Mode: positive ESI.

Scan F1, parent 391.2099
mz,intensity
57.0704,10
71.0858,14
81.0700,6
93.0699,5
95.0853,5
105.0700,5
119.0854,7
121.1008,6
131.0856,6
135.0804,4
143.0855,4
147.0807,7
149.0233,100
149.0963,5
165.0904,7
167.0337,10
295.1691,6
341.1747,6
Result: C22H31O6+; most likely C22H30O6 as [M+H]+. No structure assigned. Elutes at 3.4 min.
Peaks: m/z 57.0704 C4H9+; m/z 71.0858 C5H11+; m/z 81.0700 C6H9+; m/z 93.0699 C7H9+; m/z 95.0853 C7H11+; m/z 105.0700 C8H9+; m/z 119.0854 C9H11+; m/z 121.1008 C9H13+; m/z 131.0856 C10H11+; m/z 135.0804 C9H11O+; m/z 143.0855 C11H11+; m/z 147.0807 C10H11O+; m/z 149.0233 C8H5O3+; m/z 149.0963 C10H13O+; m/z 165.0904 C10H13O2+; m/z 167.0337 C8H7O4+; m/z 295.1691 C20H23O2+ (loss of C2H8O4); m/z 341.1747 C21H25O4+ (loss of CH6O2)

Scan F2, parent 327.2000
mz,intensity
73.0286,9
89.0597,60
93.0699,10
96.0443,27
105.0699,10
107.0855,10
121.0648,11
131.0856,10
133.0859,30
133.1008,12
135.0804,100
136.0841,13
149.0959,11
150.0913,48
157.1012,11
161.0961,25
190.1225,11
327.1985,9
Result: Likely heptaethylene glycol, OCCOCCOCCOCCOCCOCCOCCO (C14H30O8, [M+H]+). A better scan would help confirm this. Elutes at 3.5 min.
Peaks: m/z 73.0286 C3H5O2+; m/z 89.0597 C4H9O2+; m/z 93.0699 C7H9+; m/z 105.0699 C8H9+; m/z 107.0855 C8H11+; m/z 121.0648 C8H9O+; m/z 131.0856 C10H11+ (loss of C4H20O8); m/z 133.0859 C6H13O3+ (loss of C8H18O5); m/z 133.1008 C10H13+ (loss of C4H18O8); m/z 135.0804 C9H11O+ (loss of C5H20O7); m/z 149.0959 C10H13O+ (loss of C4H18O7); m/z 157.1012 C12H13+ (loss of C2H18O8); m/z 161.0961 C11H13O+ (loss of C3H18O7); m/z 327.1985 C14H31O8+ (precursor)
Structure candidates for C14H30O8 [M+H]+, most likely first: heptaethylene glycol, OCCOCCOCCOCCOCCOCCOCCO: 0.85; not listed: 0.15

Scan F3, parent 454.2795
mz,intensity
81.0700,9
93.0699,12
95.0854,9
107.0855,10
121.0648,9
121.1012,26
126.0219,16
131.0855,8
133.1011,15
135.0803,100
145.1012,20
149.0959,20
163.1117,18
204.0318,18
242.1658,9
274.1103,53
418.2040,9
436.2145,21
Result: C24H40NO7+; most likely C24H36O7 as [M+NH4]+. No structure assigned. Elutes at 3.5 min.
Peaks: m/z 81.0700 C6H9+; m/z 93.0699 C7H9+; m/z 95.0854 C7H11+; m/z 107.0855 C8H11+; m/z 121.0648 C8H9O+; m/z 121.1012 C9H13+; m/z 131.0855 C10H11+; m/z 133.1011 C10H13+; m/z 135.0803 C9H11O+; m/z 145.1012 C11H13+; m/z 149.0959 C10H13O+; m/z 163.1117 C11H15O+

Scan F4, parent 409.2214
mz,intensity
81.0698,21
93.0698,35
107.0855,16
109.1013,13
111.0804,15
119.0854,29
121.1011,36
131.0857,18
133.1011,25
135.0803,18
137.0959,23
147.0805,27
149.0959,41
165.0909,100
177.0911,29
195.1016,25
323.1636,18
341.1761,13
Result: C22H33O7+; most likely C22H32O7 as [M+H]+. No structure assigned. Elutes at 3.4 min.
Peaks: m/z 81.0698 C6H9+; m/z 93.0698 C7H9+; m/z 107.0855 C8H11+; m/z 109.1013 C8H13+; m/z 111.0804 C7H11O+; m/z 119.0854 C9H11+; m/z 121.1011 C9H13+; m/z 131.0857 C10H11+; m/z 133.1011 C10H13+; m/z 135.0803 C9H11O+; m/z 137.0959 C9H13O+; m/z 147.0805 C10H11O+; m/z 149.0959 C10H13O+; m/z 165.0909 C10H13O2+; m/z 177.0911 C11H13O2+; m/z 195.1016 C11H15O3+; m/z 323.1636 C21H23O3+ (loss of CH10O4); m/z 341.1761 C21H25O4+ (loss of CH8O3)

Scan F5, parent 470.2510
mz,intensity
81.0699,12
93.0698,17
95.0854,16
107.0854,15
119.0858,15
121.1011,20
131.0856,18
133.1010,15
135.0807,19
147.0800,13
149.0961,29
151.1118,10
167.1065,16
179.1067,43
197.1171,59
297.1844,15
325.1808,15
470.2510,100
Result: Best ion formula, uncertain: C25H37NNaO6+. A better scan would help confirm this. Elutes at 3.5 min.
Peaks: m/z 81.0699 C6H9+; m/z 93.0698 C7H9+; m/z 95.0854 C7H11+; m/z 107.0854 C8H11+; m/z 119.0858 C9H11+; m/z 121.1011 C9H13+; m/z 131.0856 C10H11+; m/z 133.1010 C10H13+; m/z 135.0807 C9H11O+; m/z 147.0800 C10H11O+; m/z 149.0961 C10H13O+; m/z 151.1118 C10H15O+; m/z 167.1065 C10H15O2+; m/z 179.1067 C11H15O2+; m/z 197.1171 C11H17O3+; m/z 297.1844 C20H25O2+ (loss of C5H12NNaO4); m/z 325.1808 C21H25O3+ (loss of C4H12NNaO3); m/z 470.2510 C25H37NNaO6+ (precursor)

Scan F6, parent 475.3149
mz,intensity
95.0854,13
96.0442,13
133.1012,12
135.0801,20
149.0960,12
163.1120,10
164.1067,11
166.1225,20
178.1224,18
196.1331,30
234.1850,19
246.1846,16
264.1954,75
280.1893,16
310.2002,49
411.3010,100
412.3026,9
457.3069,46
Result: Best ion formula, uncertain: C27H43N2O5+. Elutes at 3.5 min.
Peaks: m/z 95.0854 C7H11+; m/z 96.0442 C5H6NO+; m/z 133.1012 C10H13+; m/z 135.0801 C9H11O+; m/z 149.0960 C10H13O+; m/z 163.1120 C11H15O+; m/z 164.1067 C10H14NO+; m/z 166.1225 C10H16NO+; m/z 178.1224 C11H16NO+; m/z 196.1331 C11H18NO2+; m/z 234.1850 C15H24NO+; m/z 246.1846 C16H24NO+; m/z 264.1954 C16H26NO2+; m/z 310.2002 C17H28NO4+ (loss of C10H15NO); m/z 411.3010 C26H39N2O2+ (loss of CH2O2 + H2O); m/z 457.3069 C27H41N2O4+ (loss of H2O)

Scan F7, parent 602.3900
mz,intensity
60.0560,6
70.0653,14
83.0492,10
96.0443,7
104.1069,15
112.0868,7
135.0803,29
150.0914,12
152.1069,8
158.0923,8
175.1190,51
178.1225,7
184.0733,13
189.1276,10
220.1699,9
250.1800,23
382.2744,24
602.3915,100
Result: Small ions: 158.0923 C6H12N3O2+, 152.1069 C9H14NO+, 150.0914 C9H12NO+, 135.0803 C9H11O+, 112.0868 C5H10N3+, 104.1069 C5H14NO+, 96.0443 C5H6NO+, 83.0492 C5H7O+, 70.0653 C4H8N+. Ranked ion formulas (unconfirmed): C32H52N5O6+ (score 0.16, explains 100%). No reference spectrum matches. Elutes at 3.4 min.

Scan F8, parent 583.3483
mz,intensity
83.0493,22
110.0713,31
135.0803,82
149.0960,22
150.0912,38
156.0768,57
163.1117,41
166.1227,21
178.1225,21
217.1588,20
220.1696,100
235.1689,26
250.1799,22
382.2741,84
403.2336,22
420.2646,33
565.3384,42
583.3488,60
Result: C32H47N4O6+; most likely C32H46N4O6 as [M+H]+. No structure assigned. Elutes at 3.4 min.
Peaks: m/z 83.0493 C5H7O+; m/z 110.0713 C5H8N3+; m/z 135.0803 C9H11O+; m/z 149.0960 C10H13O+; m/z 150.0912 C9H12NO+; m/z 156.0768 C6H10N3O2+; m/z 163.1117 C11H15O+; m/z 166.1227 C10H16NO+; m/z 178.1225 C11H16NO+; m/z 217.1588 C15H21O+; m/z 220.1696 C14H22NO+; m/z 235.1689 C15H23O2+; m/z 250.1799 C15H24NO2+; m/z 382.2741 C25H36NO2+; m/z 403.2336 C21H31N4O4+ (loss of C11H16O2); m/z 420.2646 C26H34N3O2+ (loss of C6H13NO4); m/z 565.3384 C32H45N4O5+ (loss of H2O); m/z 583.3488 C32H47N4O6+ (precursor)

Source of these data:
Source given for the study: environmental samples
Acquired on: Q Exactive
Preparation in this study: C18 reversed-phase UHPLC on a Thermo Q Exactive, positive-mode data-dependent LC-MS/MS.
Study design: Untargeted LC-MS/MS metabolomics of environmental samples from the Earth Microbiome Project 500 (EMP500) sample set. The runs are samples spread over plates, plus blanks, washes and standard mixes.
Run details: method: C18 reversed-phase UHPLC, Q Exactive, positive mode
Data set: EMP 500 Metabolomics
